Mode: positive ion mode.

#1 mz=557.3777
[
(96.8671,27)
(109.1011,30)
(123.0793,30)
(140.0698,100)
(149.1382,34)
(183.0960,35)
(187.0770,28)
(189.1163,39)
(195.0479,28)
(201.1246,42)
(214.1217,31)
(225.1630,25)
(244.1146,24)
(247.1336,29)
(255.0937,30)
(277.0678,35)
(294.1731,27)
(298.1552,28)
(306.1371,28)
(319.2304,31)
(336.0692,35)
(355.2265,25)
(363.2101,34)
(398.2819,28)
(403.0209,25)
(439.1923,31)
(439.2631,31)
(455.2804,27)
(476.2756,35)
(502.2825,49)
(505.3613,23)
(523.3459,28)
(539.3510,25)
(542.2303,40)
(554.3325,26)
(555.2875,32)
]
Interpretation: By mass alone: 149.1382 C5H17N4O+, 109.1011 C8H13+. Eluted at 5.3 min.

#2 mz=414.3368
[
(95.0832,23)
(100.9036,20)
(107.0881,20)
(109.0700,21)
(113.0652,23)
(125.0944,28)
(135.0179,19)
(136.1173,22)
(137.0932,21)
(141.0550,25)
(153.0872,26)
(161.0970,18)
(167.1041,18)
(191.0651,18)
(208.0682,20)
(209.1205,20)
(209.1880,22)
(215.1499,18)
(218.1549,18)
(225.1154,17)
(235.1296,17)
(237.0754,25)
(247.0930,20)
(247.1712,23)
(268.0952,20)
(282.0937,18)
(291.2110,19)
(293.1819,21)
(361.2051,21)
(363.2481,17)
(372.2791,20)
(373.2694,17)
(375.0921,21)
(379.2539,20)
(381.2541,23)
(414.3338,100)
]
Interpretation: Best ion formula, uncertain: C27H44NO2+. Some main peaks are unassigned, so the spectrum may be mixed. Eluted at 4.1 min.

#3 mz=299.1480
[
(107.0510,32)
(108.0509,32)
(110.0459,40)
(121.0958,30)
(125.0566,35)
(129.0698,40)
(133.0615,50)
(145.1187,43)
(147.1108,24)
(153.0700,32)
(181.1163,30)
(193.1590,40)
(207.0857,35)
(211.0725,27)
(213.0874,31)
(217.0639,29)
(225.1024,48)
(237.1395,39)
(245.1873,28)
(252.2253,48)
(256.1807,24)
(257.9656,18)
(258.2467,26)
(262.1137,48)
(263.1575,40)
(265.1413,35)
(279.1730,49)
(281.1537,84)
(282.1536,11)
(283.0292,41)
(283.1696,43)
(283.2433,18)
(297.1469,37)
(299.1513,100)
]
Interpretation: By mass alone: 129.0698 C10H9+, 121.0958 C4H13N2O2+. Eluted at 3.7 min.

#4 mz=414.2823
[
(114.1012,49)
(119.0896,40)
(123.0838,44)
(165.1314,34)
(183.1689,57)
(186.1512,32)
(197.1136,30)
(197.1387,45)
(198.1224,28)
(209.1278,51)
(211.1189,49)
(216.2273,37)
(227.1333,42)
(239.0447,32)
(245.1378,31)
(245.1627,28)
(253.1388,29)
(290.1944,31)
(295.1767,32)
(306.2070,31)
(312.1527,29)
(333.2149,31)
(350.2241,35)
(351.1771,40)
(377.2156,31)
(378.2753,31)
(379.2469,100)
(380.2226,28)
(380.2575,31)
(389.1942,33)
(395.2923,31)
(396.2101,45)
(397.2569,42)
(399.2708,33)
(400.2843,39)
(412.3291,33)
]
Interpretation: Losses from the precursor: NH3 to 397.2569, H2O + NH3 to 379.2469. By mass alone: 114.1012 C5H12N3+. Eluted at 4.8 min.

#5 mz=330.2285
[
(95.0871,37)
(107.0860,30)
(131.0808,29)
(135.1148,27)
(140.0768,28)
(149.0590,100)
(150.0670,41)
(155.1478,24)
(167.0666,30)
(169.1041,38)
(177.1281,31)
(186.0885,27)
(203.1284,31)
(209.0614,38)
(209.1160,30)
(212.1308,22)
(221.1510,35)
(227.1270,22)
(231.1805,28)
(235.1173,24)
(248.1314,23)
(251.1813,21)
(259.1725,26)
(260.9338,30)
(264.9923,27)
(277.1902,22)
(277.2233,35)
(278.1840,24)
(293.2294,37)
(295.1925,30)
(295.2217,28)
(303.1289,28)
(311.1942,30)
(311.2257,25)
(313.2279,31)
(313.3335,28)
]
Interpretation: Best ion formula, uncertain: C17H32NO5+. Some main peaks are unassigned, so the spectrum may be mixed. Eluted at 4.6 min.

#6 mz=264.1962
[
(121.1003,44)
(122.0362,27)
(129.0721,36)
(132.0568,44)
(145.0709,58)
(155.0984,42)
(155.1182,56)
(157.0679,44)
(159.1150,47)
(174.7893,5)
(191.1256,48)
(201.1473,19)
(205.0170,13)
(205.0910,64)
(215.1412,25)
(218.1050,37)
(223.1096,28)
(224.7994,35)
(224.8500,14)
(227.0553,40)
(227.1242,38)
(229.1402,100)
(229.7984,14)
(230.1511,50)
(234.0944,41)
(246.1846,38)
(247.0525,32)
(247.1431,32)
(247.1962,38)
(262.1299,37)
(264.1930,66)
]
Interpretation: Best ion formula, uncertain: C16H26NO2+. Some main peaks are unassigned, so the spectrum may be mixed. Eluted at 3.2 min.

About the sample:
Sample origin: Homo sapiens
MS platform: maXis
Study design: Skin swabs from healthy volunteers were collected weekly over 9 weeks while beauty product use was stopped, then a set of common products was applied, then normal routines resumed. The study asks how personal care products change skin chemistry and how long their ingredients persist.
Treatment: personal products resumed
Clinical group: healthy
Method: C18 positive ESI, maXis Q-TOF
Material: skin swab, Arm
Time: week 9
Dataset: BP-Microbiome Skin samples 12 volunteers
